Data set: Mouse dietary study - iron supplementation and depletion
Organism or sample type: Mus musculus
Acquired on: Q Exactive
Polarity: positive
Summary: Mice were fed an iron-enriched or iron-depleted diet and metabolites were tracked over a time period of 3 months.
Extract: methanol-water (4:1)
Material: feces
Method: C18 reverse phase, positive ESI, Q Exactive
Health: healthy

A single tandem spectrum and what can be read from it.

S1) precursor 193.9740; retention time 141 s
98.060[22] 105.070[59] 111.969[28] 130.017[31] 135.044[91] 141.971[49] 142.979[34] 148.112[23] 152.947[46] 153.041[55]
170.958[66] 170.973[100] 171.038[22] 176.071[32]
Reads as inorganic or metal-containing ion. A better scan would help confirm this. Estimated probability 0.78.
